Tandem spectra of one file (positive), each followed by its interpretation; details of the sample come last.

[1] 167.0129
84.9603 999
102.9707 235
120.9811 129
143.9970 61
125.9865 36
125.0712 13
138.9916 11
Likely inorganic or metal-containing ion. Retention 8.1 min.

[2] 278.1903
278.1902 999 precursor
233.1324 410
91.0547 300 C7H7+
105.0702 245 C8H9+
117.0701 232 C9H9+
191.0855 138 C15H11+ loss of C5H13N
155.0855 72 C12H11+
218.1090 69 C17H14+•
84.0814 69 C5H10N+
205.1012 60 C16H13+ loss of C4H11N
179.0856 30 C14H11+ loss of C6H13N
178.0776 28
129.0700 26 C10H9+
204.0932 20
141.0700 13
203.0853 11
193.1010 11
207.1168 10
115.0545 8
192.0937 7
231.1163 6
The ion is C20H24N+. Class: Dibenzocycloheptenes. Retention 7.5 min.

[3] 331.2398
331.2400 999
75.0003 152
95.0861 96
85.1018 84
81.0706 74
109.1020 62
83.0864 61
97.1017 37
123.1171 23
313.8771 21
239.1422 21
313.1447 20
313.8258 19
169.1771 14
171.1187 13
Fragments with one fitting formula: 123.1171 C9H15+, 109.1020 C8H13+, 97.1017 C7H13+, 95.0861 C7H11+, 85.1018 C6H13+, 83.0864 C6H11+, 81.0706 C6H9+. Ranked ion formulas (unconfirmed): C18H36O3P+ (72% of fragment height). Retention 10.1 min.

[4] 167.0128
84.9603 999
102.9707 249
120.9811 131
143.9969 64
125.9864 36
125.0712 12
Likely inorganic or metal-containing ion. Retention 7.6 min.

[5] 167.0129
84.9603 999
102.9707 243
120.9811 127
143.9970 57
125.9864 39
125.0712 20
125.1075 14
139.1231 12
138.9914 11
Likely inorganic or metal-containing ion. Retention 9.5 min.

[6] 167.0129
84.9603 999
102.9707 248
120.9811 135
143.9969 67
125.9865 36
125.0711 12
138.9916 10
Likely inorganic or metal-containing ion. Retention 8.8 min.

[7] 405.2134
405.2131 999 precursor
91.0548 658 C7H7+
79.0549 518 C6H7+
93.0704 394 C7H9+
81.0706 279 C6H9+
105.0703 260 C8H9+
119.0858 176 C9H11+
117.0703 166 C9H9+
95.0861 156 C7H11+
131.0856 140 C10H11+
107.0860 137 C8H11+
328.0145 123
95.0496 115 C6H7O+
133.1012 96 C10H13+
145.1013 83 C11H13+
109.1015 65 C8H13+
285.2424 56
129.0697 56 C10H9+
80.9486 42
159.1173 40 C12H15+
157.1006 40
121.1017 36 C9H13+
143.0855 30 C11H11+
147.1172 27 C11H15+
185.0421 26
82.9454 26
122.8390 25
185.1331 25
Ion formula probably C20H29N4O5+. This spectrum alone may not be enough to confirm it. Retention 10.1 min.

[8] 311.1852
209.1173 999 C12H17O3+
237.1122 770 C13H17O4+ loss of C4H10O
255.1222 136
153.0545 95 C8H9O3+
293.1742 68
311.1860 59 precursor
191.1061 57
181.0497 45 C9H9O4+
111.0446 43 C6H7O2+
80.9484 25
181.1229 24
95.0500 16
99.0446 15
219.0999 15
125.0597 15
95.0859 14
151.0759 14
177.0919 14
215.1077 14
137.0611 13
97.0651 13
121.1011 12
183.1179 12
96.9981 11
Ion C17H27O5+, likely [M+H]+ of C17H26O5; structure open. Retention 9.2 min.

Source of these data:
Mass spectrometer: Q Exactive
Study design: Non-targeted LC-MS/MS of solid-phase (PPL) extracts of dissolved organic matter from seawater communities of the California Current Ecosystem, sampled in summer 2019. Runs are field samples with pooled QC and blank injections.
This injection: run type: blank
Project: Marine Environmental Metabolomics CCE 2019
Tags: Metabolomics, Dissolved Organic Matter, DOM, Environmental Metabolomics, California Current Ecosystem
